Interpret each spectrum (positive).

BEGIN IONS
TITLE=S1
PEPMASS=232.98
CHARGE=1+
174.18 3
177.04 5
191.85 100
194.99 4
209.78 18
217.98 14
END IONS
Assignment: Reads as inorganic or metal-containing ion. It comes off at 16.6 min. Energy setting: 35.

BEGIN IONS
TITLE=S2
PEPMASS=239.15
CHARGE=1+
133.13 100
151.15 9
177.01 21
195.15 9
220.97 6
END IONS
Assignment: The ion is C10H23O6+. This scan alone may not settle the call. It comes off at 16.4 min. Energy setting: 35.

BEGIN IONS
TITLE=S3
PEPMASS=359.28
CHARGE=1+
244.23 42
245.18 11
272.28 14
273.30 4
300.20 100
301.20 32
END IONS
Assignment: Tentative composition C21H35N4O+. This scan alone may not settle the call. It comes off at 16.1 min. Energy setting: 35.

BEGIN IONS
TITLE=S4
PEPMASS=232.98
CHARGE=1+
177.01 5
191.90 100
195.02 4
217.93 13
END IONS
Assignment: Reads as inorganic or metal-containing ion. It comes off at 16.5 min. Energy setting: 35.

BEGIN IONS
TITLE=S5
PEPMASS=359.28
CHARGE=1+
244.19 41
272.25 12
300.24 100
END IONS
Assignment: Tentative composition C21H35N4O+. This scan alone may not settle the call. It comes off at 16.2 min. Energy setting: 35.

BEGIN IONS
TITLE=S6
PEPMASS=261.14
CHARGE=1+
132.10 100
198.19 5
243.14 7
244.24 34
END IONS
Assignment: The ion is C11H21N2O5+. This scan alone may not settle the call. It comes off at 17.2 min. Energy setting: 35.

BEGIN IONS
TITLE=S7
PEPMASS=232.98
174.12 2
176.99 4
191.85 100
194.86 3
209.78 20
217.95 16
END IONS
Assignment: Reads as inorganic or metal-containing ion. This scan alone may not settle the call. It comes off at 16.4 min. Energy setting: 35.

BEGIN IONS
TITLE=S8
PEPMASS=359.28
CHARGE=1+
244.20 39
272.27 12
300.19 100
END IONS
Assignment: Tentative composition C21H35N4O+. This scan alone may not settle the call. It comes off at 16.2 min. Energy setting: 35.

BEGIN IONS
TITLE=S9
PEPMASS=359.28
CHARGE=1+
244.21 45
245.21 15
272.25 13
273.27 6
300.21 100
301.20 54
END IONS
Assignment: Tentative composition C21H35N4O+. This scan alone may not settle the call. It comes off at 16.2 min. Energy setting: 35.

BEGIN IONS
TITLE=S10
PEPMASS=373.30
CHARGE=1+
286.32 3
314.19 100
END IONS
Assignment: Tentative composition C22H37N4O+. This scan alone may not settle the call. It comes off at 17.3 min. Energy setting: 35.

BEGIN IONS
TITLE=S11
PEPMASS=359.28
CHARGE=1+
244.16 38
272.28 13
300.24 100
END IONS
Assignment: Tentative composition C21H35N4O+. This scan alone may not settle the call. It comes off at 16.3 min. Energy setting: 35.

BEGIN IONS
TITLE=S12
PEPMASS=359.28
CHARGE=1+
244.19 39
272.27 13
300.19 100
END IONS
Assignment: Tentative composition C21H35N4O+. This scan alone may not settle the call. It comes off at 16.2 min. Energy setting: 35.

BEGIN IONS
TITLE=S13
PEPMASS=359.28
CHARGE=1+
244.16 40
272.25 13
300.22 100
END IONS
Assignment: Tentative composition C21H35N4O+. This scan alone may not settle the call. It comes off at 16.1 min. Energy setting: 35.

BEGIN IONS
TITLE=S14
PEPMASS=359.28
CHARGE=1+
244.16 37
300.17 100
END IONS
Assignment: Tentative composition C21H35N4O+. This scan alone may not settle the call. It comes off at 16.3 min. Energy setting: 35.

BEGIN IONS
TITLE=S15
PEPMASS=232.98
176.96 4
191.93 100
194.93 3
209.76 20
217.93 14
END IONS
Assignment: Reads as inorganic or metal-containing ion. It comes off at 16.6 min. Energy setting: 35.

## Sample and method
Listed for the study as a whole: Physcomitrium patens, blank sample
Mass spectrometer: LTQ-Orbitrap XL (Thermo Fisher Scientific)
This injection: organism: Physcomitrium patens; tissue: gametophore; strain: Gransden; treatment: control
Title: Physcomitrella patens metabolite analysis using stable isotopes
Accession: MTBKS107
